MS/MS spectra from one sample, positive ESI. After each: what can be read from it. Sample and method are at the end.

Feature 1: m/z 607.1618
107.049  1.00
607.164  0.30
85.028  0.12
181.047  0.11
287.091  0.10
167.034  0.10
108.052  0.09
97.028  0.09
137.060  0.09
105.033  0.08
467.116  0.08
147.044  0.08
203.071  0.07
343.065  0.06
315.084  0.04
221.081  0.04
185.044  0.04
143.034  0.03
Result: Fragments with one fitting formula: 85.028 C4H5O2+. Tentative formulas, best first: C26H32NaO15+ (score 0.25, explains 95%). Retention time: 136 s.

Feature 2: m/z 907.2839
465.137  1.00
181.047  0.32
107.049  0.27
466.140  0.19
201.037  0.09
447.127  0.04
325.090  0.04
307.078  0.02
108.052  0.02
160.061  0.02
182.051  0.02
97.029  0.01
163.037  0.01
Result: Tentative composition C40H52NaO22+. Retention time: 136 s.
Fragment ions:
325.090 C13H18NaO8+
201.037 C6H10NaO6+
181.047 C7H10NaO4+
107.049 C7H7O+

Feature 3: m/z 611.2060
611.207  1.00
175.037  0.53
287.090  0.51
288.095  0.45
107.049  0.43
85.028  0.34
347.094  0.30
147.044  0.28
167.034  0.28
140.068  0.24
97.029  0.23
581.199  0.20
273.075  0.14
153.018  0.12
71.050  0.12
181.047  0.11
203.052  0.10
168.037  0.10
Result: Ion C30H36NaO12+, likely [M+Na]+ of C30H36O12; structure open. This scan alone may not settle the call. Retention time: 141 s.
Fragment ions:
611.207 C30H36NaO12+ precursor
581.199 C29H34NaO11+ (CH2O lost)
347.094 C12H20NaO10+
288.095 C23H12+•
203.052 C6H12NaO6+
181.047 C7H10NaO4+
175.037 C8H8NaO3+
167.034 C8H7O4+
153.018 C7H5O4+
107.049 C7H7O+
97.029 C5H5O2+
85.028 C4H5O2+
71.050 C4H7O+

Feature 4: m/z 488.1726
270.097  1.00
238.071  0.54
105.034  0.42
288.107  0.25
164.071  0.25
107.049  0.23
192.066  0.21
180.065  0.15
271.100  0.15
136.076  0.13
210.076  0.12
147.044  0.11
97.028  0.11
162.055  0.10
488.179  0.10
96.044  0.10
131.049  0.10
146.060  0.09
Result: Tentative formulas, best first: C21H30NO12+ (score 0.45, explains 95%); C28H26NO7+ (score 0.17, explains 100%); C25H30NO7S+ (score 0.15, explains 100%). Retention time: 143 s.

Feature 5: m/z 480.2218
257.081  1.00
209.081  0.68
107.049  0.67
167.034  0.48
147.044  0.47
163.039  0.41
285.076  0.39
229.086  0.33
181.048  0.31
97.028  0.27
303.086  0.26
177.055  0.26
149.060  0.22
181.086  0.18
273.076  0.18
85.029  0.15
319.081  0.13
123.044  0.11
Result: Fragments with one fitting formula: 85.029 C4H5O2+. Retention time: 143 s.

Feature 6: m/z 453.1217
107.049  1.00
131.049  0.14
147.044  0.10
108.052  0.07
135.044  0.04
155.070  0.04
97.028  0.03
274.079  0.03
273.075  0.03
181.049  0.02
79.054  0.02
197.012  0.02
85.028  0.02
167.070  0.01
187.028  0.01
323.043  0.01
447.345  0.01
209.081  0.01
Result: Tentative formulas, best first: C22H21N4O5S+ (score 0.18, explains 97%). Retention time: 143 s.

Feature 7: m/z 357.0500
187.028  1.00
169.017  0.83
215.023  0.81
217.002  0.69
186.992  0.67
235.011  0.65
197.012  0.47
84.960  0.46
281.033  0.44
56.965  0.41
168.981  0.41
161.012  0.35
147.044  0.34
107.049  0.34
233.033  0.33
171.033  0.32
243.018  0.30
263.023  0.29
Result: Tentative formulas, best first: C12H13N4O7S+ (score 0.34, explains 90%). Retention time: 144 s.

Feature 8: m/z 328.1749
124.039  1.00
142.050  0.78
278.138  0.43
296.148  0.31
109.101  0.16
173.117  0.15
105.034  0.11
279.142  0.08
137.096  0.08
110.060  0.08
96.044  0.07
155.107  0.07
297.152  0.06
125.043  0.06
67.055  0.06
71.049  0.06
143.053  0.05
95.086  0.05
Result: Ion C16H26NO6+, likely [M+H]+ of C16H25NO6; structure open. Retention time: 145 s.
Fragment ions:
296.148 C15H22NO5+ (CH4O lost)
278.138 C15H20NO4+ (CH6O2 lost)
173.117 C9H17O3+
155.107 C9H15O2+
142.050 C6H8NO3+
137.096 C9H13O+
124.039 C6H6NO2+
110.060 C6H8NO+
109.101 C8H13+
105.034 C7H5O+
96.044 C5H6NO+
95.086 C7H11+
71.049 C4H7O+
67.055 C5H7+

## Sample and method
Species: Mus musculus
Mass spectrometer: Q Exactive
Study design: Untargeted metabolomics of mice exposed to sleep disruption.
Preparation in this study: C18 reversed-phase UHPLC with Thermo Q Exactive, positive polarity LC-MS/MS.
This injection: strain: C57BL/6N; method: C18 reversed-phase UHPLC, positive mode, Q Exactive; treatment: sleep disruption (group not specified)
Title: ONR MouseStudy
Keywords: Sleep disruption
